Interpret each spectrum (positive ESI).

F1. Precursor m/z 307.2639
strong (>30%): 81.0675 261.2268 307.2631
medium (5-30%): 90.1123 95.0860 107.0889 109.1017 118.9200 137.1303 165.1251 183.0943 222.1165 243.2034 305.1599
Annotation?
By mass alone: 95.0860 C7H11+. Elutes at 565 s.

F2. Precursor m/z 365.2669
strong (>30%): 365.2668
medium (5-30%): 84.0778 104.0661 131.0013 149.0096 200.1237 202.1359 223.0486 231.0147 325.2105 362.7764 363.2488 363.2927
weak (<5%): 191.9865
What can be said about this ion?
Ion formula C20H38NaO4+; adduct and structure open. This ion alone may not settle the call. Elutes at 565 s.

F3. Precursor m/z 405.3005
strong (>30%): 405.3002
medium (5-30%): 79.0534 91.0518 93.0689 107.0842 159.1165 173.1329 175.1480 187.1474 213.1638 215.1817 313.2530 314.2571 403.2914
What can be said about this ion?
Ion formula C25H41O4+; adduct and structure open. Elutes at 562 s.

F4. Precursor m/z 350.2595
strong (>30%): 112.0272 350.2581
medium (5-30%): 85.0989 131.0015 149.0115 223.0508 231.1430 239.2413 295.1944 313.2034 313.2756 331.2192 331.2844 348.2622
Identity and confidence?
Unknown. Elutes at 571 s.

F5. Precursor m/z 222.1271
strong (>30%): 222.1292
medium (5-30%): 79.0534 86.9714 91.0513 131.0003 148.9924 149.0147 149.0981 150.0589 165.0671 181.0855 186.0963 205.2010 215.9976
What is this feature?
No confident match or formula. Elutes at 565 s.

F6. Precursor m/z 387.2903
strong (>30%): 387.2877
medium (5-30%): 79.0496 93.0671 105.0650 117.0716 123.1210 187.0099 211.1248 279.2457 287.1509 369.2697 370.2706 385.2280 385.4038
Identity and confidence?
Ion formula C25H39O3+; adduct and structure open. This scan alone may not settle the call. Elutes at 558 s.

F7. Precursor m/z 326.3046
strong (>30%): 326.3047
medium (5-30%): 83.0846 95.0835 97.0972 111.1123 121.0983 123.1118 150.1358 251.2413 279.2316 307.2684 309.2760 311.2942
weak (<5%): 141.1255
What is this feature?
Ion formula C20H40NO2+; adduct and structure open. Elutes at 555 s.

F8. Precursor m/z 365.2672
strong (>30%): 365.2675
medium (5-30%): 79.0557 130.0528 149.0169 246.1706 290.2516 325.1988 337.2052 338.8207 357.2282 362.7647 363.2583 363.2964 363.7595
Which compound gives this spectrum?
No confident match or formula. Elutes at 564 s.

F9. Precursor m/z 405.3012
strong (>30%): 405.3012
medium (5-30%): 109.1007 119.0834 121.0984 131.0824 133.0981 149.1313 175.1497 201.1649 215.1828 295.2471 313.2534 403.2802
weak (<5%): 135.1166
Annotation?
By mass alone: 149.1313 C11H17+, 135.1166 C10H15+, 109.1007 C8H13+. Elutes at 564 s.

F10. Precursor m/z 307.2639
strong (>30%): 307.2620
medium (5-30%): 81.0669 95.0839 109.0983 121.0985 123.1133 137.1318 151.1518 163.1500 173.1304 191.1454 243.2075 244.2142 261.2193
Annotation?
Ion formula C20H35O2+; adduct and structure open. This scan alone may not settle the call. Elutes at 567 s.

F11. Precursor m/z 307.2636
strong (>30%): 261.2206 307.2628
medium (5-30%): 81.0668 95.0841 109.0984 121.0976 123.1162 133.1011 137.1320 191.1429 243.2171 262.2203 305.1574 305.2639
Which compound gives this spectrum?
Losses from the precursor: C2H6O to 261.2206. By mass alone: 137.1320 C10H17+, 133.1011 C10H13+, 123.1162 C9H15+. Elutes at 566 s.

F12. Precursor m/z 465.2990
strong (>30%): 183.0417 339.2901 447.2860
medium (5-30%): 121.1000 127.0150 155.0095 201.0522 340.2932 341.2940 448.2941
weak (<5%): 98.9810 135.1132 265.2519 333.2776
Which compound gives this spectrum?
C23H46O7P+; most likely C23H45O7P as [M+H]+. No structure assigned. Likely class: Glycerophospholipids. Elutes at 555 s.
Candidates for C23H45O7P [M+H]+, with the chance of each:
CCCCCCCCC=CCCCCCCCC(=O)OCC(O)COP(=O)(O)OCC (0.48)
CCCCCCCCC=CCCCCCCCC(=O)OCC(O)COP(=O)(OC)OC (0.19)
none of these (0.33)
Assigned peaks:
447.2860: C23H44O6P+ (loss of H2O)
333.2776: C22H37O2+
265.2519: C18H33O+
201.0522: C5H14O6P+
183.0417: C5H12O5P+
155.0095: C3H8O5P+
127.0150: C2H8O4P+
121.1000: C9H13+

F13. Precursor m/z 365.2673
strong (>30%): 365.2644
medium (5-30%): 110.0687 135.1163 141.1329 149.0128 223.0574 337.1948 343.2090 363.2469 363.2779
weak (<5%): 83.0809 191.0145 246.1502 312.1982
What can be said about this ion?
Best ion formula, uncertain: C20H38NaO4+. This ion alone may not settle the call. Elutes at 563 s.

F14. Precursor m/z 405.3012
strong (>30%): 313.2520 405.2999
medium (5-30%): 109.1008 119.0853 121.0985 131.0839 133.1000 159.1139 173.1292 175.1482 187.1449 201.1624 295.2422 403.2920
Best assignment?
Tentatively the lipid MG 22:5 (C25H40O4, [M+H]+). Elutes at 563 s.

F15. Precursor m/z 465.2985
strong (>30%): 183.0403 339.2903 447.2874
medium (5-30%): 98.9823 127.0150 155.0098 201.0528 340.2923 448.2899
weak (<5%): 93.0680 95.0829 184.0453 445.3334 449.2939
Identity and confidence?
Best ion formula, uncertain: C23H46O7P+. This scan alone may not settle the call. Elutes at 556 s.

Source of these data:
Organism: Mus musculus
Instrument: maXis
Preparation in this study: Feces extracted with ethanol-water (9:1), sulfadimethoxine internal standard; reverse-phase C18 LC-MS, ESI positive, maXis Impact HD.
Material: feces
Treatment: high-fat diet
Antibiotics: none
Method: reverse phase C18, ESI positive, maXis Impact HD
Time: 11 months
Strain: C57Bl/6
Genotype: Iga knockout
Extract: ethanol-water (9:1)
Health: NASH, HCC, no IgA
Project: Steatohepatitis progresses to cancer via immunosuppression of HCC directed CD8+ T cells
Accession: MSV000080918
